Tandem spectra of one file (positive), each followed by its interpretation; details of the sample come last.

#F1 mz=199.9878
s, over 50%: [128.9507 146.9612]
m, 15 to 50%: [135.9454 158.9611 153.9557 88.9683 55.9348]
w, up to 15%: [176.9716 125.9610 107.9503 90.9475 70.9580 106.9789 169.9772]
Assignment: Likely inorganic or metal-containing ion. Eluted at 4.4 min.

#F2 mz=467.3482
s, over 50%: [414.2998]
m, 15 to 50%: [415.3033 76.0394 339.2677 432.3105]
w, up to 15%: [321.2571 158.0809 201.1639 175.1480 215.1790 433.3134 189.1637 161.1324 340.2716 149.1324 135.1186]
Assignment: [M+NH4]+ of C26H43NO5; probably Glycoursodeoxycholic acid, CC(CCC(=O)NCC(=O)O)C1CCC2C3C(O)CC4CC(O)CCC4(C)C3CCC12C or a near isomer. Eluted at 4.4 min.
Fragment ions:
76.0394 = C2H6NO2+
149.1324 = C11H17+
158.0809 = C7H12NO3+
161.1324 = C12H17+
175.1480 = C13H19+
189.1637 = C14H21+
201.1639 = C15H21+
215.1790 = C16H23+
321.2571 = C24H33+
339.2677 = C24H35O+
414.2998 = C26H40NO3+ (loss of 2 H2O + NH3)
432.3105 = C26H42NO4+ (loss of H2O + NH3)

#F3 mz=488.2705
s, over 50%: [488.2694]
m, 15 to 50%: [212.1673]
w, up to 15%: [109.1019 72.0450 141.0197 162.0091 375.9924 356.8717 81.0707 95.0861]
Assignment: Best ion formula, uncertain: C33H34N3O+. A better scan would help confirm this. Eluted at 4.4 min.

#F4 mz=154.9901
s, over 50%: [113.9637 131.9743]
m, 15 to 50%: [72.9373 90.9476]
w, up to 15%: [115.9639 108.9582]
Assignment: Likely inorganic or metal-containing ion. Eluted at 4.4 min.

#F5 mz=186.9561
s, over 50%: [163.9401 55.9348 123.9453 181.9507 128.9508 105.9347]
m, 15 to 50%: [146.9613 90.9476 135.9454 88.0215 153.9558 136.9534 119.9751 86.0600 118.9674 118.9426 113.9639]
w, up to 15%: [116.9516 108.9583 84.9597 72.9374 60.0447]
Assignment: Likely inorganic or metal-containing ion. Eluted at 4.4 min.

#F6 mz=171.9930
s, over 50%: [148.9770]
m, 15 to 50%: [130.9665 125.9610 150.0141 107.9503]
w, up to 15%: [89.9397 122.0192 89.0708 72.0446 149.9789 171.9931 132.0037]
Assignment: Likely inorganic or metal-containing ion. Eluted at 4.4 min.

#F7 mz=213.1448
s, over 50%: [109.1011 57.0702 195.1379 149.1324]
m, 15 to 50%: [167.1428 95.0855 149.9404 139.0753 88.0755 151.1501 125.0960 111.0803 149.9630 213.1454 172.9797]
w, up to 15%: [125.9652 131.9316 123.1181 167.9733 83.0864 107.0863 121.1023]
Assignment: Fragments with one fitting formula: 83.0864 C6H11+, 57.0702 C4H9+. Eluted at 4.4 min.

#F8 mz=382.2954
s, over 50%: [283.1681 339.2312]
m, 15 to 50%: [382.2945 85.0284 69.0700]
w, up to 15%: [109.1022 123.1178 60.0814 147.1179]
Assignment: Best ion formula, uncertain: C22H40NO4+. Some main peaks are unassigned, so the spectrum may be mixed. Eluted at 4.5 min.

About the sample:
Species: Homo sapiens
Acquired on: Q Exactive
Study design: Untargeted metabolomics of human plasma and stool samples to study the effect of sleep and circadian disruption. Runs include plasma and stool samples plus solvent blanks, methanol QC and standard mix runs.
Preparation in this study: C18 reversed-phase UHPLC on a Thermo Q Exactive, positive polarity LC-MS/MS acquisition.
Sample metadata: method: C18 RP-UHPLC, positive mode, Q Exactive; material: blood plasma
Title: ONR HumanStudy
